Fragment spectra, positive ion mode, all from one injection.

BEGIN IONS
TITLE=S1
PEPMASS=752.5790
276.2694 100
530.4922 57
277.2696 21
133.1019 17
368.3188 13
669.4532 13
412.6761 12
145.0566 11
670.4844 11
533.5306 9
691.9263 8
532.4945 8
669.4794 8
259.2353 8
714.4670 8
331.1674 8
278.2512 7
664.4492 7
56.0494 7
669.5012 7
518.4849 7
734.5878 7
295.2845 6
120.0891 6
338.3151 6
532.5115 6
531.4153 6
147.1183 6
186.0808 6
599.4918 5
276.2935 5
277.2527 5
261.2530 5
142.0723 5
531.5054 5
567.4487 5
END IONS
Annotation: Fragments with one fitting formula: 133.1019 C10H13+, 56.0494 C3H6N+. Observed at 8.0 min.

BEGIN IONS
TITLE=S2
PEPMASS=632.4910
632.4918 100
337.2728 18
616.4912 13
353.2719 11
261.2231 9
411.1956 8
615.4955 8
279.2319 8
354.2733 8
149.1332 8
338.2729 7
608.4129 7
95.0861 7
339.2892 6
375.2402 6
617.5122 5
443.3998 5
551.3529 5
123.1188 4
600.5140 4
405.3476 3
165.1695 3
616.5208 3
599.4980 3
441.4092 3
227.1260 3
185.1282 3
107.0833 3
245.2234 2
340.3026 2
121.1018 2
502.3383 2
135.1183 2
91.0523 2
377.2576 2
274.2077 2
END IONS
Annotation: Tentative composition C38H66NO6+. Observed at 8.0 min.

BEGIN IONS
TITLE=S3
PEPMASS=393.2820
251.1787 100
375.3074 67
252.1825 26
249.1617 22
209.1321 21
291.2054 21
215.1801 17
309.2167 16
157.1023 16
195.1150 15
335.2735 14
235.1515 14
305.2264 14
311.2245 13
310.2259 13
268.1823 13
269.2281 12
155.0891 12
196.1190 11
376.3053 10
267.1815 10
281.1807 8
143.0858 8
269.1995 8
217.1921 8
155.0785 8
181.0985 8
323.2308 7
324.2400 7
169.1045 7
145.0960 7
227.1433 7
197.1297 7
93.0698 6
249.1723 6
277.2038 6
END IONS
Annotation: Fragments with one fitting formula: 157.1023 C12H13+, 143.0858 C11H11+, 93.0698 C7H9+. Observed at 8.1 min.

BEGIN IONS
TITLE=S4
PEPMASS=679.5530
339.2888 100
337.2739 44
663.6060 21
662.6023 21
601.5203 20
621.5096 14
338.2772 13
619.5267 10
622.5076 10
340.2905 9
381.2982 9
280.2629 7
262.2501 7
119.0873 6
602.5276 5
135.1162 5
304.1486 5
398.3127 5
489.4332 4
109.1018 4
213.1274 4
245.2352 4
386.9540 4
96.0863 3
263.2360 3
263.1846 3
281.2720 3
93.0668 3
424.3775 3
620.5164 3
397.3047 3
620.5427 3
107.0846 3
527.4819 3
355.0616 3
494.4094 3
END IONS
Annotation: Tentative composition C41H75O7+. This scan alone may not settle the call. Observed at 8.1 min.
Annotated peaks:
- 109.1018 C8H13+
- 135.1162 C10H15+
- 213.1274 C15H17O+
- 337.2739 C21H37O3+
- 339.2888 C21H39O3+
- 489.4332 C32H57O3+
- 601.5203 C39H69O4+
- 621.5096 C38H69O6+

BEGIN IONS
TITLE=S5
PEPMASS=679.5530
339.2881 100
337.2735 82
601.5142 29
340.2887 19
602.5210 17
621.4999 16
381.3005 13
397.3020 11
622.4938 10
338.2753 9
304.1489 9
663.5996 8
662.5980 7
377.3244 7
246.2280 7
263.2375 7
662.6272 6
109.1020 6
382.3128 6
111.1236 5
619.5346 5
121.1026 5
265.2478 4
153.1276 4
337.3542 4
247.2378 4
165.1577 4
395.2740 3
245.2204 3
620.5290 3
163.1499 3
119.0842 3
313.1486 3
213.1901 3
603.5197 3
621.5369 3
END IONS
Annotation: Tentative composition C41H75O7+. This scan alone may not settle the call. Observed at 8.1 min.

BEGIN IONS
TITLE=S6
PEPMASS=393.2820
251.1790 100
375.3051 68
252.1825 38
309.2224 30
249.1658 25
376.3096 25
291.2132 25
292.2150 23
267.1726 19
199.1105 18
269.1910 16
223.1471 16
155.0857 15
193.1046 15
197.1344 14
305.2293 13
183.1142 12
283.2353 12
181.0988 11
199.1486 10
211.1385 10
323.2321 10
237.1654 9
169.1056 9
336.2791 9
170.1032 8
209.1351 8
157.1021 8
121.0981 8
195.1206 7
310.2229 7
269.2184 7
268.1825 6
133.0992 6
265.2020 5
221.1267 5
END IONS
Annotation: Fragments with one fitting formula: 170.1032 C6H12N5O+, 157.1021 C12H13+, 155.0857 C12H11+. Observed at 8.1 min.

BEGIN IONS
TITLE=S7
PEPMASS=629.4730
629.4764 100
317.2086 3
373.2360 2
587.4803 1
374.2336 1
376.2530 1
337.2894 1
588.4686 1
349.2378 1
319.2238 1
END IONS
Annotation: Tentative composition C37H66NaO6+. Observed at 8.1 min.
Annotated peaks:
- 317.2086 C18H30NaO3+
- 319.2238 C18H32NaO3+
- 337.2894 C25H37+
- 349.2378 C21H33O4+
- 373.2360 C21H34NaO4+
- 629.4764 C37H66NaO6+ (precursor)

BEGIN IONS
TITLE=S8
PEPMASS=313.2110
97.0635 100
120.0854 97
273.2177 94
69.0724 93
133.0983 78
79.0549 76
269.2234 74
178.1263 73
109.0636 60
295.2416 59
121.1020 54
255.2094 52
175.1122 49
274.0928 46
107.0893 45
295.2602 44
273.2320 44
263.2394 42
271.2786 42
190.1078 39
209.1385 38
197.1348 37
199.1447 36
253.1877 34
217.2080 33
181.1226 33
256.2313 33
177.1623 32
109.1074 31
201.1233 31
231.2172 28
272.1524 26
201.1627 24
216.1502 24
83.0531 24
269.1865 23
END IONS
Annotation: Fragments with one fitting formula: 79.0549 C6H7+. Observed at 8.1 min.

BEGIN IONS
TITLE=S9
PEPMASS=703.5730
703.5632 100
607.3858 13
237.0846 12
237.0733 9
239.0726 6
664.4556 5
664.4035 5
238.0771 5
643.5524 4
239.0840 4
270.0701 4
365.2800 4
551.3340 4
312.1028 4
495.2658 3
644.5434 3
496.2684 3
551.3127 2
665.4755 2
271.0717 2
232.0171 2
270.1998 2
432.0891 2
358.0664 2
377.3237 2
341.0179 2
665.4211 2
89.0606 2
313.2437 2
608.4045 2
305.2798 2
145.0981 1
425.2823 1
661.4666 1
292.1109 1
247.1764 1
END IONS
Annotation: Mass differences fit C2H4O2 to 643.5524. Fragments with one fitting formula: 89.0606 C4H9O2+. Observed at 8.2 min.

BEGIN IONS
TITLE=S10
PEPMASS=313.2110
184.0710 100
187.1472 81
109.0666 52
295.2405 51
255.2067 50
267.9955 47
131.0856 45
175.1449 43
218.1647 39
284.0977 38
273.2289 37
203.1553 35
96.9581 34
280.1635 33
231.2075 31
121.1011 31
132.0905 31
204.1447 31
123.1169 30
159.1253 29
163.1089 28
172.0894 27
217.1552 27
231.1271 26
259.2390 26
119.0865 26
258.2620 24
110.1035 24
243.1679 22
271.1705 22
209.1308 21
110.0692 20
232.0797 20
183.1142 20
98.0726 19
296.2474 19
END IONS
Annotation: Fragments with one fitting formula: 123.1169 C9H15+, 121.1011 C9H13+. Observed at 8.2 min.

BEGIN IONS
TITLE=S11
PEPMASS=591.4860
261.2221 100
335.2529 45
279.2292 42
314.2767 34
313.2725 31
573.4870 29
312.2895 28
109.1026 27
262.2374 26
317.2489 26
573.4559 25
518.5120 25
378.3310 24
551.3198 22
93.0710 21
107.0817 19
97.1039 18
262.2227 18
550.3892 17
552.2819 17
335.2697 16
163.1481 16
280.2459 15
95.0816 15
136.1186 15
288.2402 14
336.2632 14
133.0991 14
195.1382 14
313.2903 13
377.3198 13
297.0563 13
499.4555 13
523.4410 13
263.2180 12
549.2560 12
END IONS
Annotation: Fragments with one fitting formula: 163.1481 C12H19+, 107.0817 C3H11N2O2+. Observed at 8.2 min.

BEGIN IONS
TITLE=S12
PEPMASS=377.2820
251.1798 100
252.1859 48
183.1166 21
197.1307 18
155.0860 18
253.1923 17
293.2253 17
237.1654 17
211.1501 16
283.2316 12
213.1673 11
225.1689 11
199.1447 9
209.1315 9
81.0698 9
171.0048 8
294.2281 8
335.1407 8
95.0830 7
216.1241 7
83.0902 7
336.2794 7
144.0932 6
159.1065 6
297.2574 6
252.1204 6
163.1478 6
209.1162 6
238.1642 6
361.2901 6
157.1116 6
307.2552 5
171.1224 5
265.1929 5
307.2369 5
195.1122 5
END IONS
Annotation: Fragments with one fitting formula: 163.1478 C12H19+, 155.0860 C12H11+, 81.0698 C6H9+. Observed at 8.2 min.

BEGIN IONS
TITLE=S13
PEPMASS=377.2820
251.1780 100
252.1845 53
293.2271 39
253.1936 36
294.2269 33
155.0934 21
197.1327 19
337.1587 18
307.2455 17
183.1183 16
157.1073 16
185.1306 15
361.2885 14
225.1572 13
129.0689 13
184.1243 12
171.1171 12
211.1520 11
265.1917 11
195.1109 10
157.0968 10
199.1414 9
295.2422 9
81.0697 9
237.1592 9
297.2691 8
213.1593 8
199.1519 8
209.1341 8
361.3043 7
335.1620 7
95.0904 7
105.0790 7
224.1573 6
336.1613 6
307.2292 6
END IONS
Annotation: Fragments with one fitting formula: 171.1171 C13H15+, 81.0697 C6H9+. Observed at 8.2 min.

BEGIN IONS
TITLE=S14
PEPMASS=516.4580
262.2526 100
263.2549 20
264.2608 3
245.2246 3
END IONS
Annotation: Ranked ion formulas (unconfirmed): C37H58N+, score 0.66. The first would be C37H57N as [M+H]+. Observed at 8.2 min.

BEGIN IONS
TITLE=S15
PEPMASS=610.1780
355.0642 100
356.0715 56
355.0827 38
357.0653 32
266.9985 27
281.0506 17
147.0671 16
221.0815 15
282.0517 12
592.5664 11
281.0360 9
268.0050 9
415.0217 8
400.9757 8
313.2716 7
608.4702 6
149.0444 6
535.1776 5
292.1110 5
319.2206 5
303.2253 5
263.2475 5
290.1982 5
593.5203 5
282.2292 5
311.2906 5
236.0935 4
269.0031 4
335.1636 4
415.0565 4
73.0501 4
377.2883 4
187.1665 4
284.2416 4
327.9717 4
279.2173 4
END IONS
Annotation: Tentative composition C27H32NO15+. This scan alone may not settle the call. Observed at 8.2 min.

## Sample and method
Organism: Lecanicillium psalliotae
Acquired on: Xevo TQ MS
Study design: Pure cultures of the hyperparasitic fungus Lecanicillium psalliotae were grown on different solid substrates (oats, brown rice, white rice, coffee) to compare their metabolite profiles. Runs include blanks and a pooled QC.
Sample metadata: strain: H35; medium: oats
Title: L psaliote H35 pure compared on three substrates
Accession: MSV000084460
